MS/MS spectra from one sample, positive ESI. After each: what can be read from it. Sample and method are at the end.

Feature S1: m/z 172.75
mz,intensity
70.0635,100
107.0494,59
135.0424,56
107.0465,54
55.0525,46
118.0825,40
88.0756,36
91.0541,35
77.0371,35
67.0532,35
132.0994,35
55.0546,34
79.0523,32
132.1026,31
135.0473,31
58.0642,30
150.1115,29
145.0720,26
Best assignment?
Formula: undetermined. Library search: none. tR 189 s.

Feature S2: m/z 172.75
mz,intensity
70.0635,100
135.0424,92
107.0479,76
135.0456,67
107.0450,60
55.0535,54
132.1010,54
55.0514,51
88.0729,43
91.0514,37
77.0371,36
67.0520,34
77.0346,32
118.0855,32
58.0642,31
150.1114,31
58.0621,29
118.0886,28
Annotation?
Formula: undetermined. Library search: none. tR 191 s.

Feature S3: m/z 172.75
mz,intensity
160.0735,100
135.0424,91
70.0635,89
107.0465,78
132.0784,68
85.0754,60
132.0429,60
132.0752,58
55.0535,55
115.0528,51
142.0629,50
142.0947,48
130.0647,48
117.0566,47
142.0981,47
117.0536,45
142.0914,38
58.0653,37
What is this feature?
Formula: undetermined. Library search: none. tR 196 s.

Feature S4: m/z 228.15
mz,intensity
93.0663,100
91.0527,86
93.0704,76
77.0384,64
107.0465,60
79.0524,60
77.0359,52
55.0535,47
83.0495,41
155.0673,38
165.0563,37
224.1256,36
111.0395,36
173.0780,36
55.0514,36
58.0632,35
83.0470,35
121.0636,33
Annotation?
Small ions: 93.0704 C7H9+, 77.0384 C6H5+. Formula: undetermined. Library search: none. tR 192 s.

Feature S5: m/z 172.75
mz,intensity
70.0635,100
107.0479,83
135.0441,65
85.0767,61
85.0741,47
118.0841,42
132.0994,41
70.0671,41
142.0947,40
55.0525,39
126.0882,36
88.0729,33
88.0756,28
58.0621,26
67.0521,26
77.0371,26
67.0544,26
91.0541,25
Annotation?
Formula: undetermined. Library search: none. tR 192 s.

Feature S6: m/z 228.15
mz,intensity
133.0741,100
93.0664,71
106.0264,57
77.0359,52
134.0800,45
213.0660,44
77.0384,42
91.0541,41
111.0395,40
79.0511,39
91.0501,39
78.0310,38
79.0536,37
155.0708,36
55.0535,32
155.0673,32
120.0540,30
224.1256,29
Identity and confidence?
Small ions: 91.0541 C7H7+, 77.0384 C6H5+. Formula: undetermined. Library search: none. tR 197 s.

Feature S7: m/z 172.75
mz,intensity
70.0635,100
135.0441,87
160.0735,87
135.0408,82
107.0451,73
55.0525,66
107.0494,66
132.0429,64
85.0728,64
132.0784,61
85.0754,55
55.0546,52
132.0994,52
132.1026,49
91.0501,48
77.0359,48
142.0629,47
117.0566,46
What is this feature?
Formula: undetermined. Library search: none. tR 197 s.

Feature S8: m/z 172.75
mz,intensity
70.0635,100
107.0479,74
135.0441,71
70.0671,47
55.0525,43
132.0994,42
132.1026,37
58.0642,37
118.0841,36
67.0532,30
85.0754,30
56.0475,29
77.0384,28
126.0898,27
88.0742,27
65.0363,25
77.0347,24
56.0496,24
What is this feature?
Formula: undetermined. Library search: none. tR 191 s.

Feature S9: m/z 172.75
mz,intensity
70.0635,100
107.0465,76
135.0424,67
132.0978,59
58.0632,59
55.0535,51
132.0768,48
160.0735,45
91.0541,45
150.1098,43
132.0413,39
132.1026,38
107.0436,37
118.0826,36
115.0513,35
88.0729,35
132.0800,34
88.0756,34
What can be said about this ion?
Formula: undetermined. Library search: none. tR 197 s.

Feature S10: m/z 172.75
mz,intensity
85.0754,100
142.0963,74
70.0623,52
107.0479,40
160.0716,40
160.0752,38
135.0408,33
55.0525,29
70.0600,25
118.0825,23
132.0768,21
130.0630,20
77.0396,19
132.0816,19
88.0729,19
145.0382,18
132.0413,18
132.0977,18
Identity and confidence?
Formula: undetermined. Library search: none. tR 193 s.

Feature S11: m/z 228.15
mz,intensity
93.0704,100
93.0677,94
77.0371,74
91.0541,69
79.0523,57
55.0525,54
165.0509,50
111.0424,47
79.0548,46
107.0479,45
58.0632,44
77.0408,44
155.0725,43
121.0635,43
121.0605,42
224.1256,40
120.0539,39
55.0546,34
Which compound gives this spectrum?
Small ions: 93.0704 C7H9+, 91.0541 C7H7+, 55.0546 C4H7+. Formula: undetermined. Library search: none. tR 193 s.

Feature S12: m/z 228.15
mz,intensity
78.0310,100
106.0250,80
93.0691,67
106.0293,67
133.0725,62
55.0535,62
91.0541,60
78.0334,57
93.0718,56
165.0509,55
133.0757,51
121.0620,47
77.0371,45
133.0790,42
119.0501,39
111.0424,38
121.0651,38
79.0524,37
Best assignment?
Small ions: 133.0757 C8H9N2+, 91.0541 C7H7+, 78.0334 C5H4N+. Formula: undetermined. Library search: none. tR 196 s.

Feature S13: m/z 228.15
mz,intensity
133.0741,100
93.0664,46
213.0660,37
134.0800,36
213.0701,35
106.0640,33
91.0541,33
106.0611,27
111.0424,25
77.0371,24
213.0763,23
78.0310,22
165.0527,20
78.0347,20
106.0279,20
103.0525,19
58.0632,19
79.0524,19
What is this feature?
Small ions: 91.0541 C7H7+. Formula: undetermined. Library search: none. tR 197 s.

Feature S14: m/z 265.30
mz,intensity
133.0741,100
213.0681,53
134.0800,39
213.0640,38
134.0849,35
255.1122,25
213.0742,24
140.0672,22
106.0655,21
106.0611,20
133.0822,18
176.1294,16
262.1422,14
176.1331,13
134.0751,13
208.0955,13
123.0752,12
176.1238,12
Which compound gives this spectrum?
Formula: undetermined. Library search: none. tR 196 s.

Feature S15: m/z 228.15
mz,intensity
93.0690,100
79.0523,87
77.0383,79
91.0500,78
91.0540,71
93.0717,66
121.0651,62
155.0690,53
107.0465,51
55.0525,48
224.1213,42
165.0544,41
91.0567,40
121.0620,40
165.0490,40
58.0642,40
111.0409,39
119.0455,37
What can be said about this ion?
Small ions: 91.0540 C7H7+, 77.0383 C6H5+. Formula: undetermined. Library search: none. tR 191 s.

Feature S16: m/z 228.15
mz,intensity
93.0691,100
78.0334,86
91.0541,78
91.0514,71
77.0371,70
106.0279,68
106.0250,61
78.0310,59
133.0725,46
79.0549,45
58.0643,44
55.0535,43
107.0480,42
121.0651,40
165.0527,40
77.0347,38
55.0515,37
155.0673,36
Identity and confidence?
Small ions: 91.0541 C7H7+, 78.0334 C5H4N+. Formula: undetermined. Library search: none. tR 195 s.

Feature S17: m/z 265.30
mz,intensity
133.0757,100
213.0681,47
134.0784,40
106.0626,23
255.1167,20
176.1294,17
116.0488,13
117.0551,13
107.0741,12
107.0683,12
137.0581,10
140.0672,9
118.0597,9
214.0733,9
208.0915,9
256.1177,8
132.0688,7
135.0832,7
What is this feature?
Formula: undetermined. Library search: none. tR 197 s.

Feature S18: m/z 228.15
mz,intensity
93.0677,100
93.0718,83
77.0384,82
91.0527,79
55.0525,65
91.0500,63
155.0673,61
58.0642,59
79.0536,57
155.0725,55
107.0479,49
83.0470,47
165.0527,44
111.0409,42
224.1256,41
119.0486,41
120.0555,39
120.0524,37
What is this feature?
Small ions: 120.0555 C6H6N3+, 77.0384 C6H5+. Formula: undetermined. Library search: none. tR 189 s.

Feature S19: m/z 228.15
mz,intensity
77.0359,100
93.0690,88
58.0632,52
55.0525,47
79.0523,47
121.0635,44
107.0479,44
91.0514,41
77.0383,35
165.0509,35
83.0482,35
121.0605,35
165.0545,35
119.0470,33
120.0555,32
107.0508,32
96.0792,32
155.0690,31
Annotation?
Small ions: 120.0555 C6H6N3+, 77.0383 C6H5+. Formula: undetermined. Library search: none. tR 193 s.

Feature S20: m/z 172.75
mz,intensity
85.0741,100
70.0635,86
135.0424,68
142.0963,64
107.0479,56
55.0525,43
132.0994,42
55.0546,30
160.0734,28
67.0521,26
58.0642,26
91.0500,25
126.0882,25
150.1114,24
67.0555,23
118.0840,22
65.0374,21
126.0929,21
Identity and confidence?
Formula: undetermined. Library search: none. tR 193 s.

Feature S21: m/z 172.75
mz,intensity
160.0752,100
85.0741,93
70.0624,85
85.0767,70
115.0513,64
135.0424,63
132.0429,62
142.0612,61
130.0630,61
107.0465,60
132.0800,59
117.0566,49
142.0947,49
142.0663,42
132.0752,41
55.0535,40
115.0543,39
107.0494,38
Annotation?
Formula: undetermined. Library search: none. tR 195 s.

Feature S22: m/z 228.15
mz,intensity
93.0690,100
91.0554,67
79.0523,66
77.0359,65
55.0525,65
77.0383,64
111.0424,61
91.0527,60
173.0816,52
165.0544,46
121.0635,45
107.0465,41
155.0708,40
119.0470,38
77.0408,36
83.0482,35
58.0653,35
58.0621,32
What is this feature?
Small ions: 77.0383 C6H5+, 58.0653 C3H8N+. Formula: undetermined. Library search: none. tR 190 s.

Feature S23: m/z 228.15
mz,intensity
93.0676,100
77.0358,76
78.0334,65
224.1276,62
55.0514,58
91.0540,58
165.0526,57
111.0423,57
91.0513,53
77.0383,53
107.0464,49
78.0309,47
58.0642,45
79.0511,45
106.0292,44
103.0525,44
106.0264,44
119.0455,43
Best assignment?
Small ions: 91.0540 C7H7+, 77.0383 C6H5+. Formula: undetermined. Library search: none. tR 195 s.

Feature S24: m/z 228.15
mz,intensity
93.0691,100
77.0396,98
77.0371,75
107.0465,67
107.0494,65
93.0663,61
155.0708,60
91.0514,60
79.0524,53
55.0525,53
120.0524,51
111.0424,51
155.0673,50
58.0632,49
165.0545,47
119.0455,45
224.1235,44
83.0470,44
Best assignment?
Formula: undetermined. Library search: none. tR 191 s.

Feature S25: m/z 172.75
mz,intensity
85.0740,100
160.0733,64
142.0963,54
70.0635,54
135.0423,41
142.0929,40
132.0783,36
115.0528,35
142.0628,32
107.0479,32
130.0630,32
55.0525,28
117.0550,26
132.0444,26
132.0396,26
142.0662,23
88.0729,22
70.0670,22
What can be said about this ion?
Formula: undetermined. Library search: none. tR 195 s.

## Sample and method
Organism listed for the study: Water
Sample metadata: method: pre-defined method, reversed-phase LC-HRMS; material: river water passive sampler extract
Keywords: Network
Repository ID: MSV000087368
